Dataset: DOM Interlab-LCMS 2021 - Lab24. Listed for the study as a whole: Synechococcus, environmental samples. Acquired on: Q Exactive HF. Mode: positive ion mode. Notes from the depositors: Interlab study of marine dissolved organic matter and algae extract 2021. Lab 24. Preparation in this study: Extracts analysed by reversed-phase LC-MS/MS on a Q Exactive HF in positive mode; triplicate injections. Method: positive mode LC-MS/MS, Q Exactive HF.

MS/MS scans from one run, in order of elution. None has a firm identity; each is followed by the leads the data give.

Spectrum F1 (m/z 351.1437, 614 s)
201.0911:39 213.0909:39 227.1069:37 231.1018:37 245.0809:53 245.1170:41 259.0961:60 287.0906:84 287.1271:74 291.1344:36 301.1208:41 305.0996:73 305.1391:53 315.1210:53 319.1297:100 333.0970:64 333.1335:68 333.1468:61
Ion C18H23O7+, likely [M+H]+ of C18H22O7; structure open. Estimated probability 0.94.
Peak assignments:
201.0911 = C13H13O2+ loss of C5H10O5
213.0909 = C14H13O2+ loss of C4H10O5
227.1069 = C15H15O2+ loss of C3H8O5
231.1018 = C14H15O3+ loss of C4H8O4
245.0809 = C14H13O4+ loss of C4H10O3
245.1170 = C15H17O3+ loss of C3H6O4
259.0961 = C15H15O4+ loss of C3H8O3
287.0906 = C16H15O5+ loss of C2H8O2
287.1271 = C17H19O4+ loss of CH2O2 + H2O
305.1391 = C17H21O5+ loss of CH2O2
333.1335 = C18H21O6+ loss of H2O

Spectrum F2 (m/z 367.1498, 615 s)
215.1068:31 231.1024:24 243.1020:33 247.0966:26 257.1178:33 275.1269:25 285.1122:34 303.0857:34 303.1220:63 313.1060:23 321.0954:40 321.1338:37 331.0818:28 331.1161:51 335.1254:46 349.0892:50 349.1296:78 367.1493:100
Tentative composition C17H23N2O7+. Another ion of the same compound would help confirm this. Estimated probability 0.61.
Peak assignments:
215.1068 = C14H15O2+ loss of C3H8N2O5
231.1024 = C14H15O3+ loss of C3H8N2O4
243.1020 = C15H15O3+ loss of C2H8N2O4
247.0966 = C14H15O4+ loss of C3H8N2O3
257.1178 = C16H17O3+ loss of CH6N2O4
303.0857 = C16H15O6+ loss of CH8N2O
367.1493 = C17H23N2O7+ (precursor)

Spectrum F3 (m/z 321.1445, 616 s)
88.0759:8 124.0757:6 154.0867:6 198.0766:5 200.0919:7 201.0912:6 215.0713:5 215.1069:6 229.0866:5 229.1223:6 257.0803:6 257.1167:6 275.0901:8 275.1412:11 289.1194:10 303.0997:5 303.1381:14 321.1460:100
Ion C16H21N2O5+, likely [M+H]+ of C16H20N2O5; structure open. Estimated probability 0.76.
Possible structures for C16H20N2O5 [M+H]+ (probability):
CC1CCC2C(OC(=O)C23CCN=N3)C(C)(O)C12C=CC(=O)O2 0.06
CC1CCC2C(OC(=O)C23CCN=N3)C2(C)OC(=O)C=CC12O 0.06
not listed 0.88
Peak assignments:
88.0759 = C4H10NO+
124.0757 = C7H10NO+ loss of C9H11NO4
154.0867 = C8H12NO2+ loss of C8H9NO3
198.0766 = C9H12NO4+ loss of C7H9NO
200.0919 = C9H14NO4+ loss of C7H7NO
201.0912 = C13H13O2+ loss of C3H8N2O3
215.0713 = C13H11O3+ loss of C3H10N2O2
215.1069 = C14H15O2+ loss of C2H6N2O3
229.0866 = C14H13O3+ loss of C2H8N2O2
229.1223 = C15H17O2+ loss of CH4N2O3
257.0803 = C15H13O4+ loss of CH8N2O
289.1194 = C15H17N2O4+ loss of CH4O
321.1460 = C16H21N2O5+ (precursor)
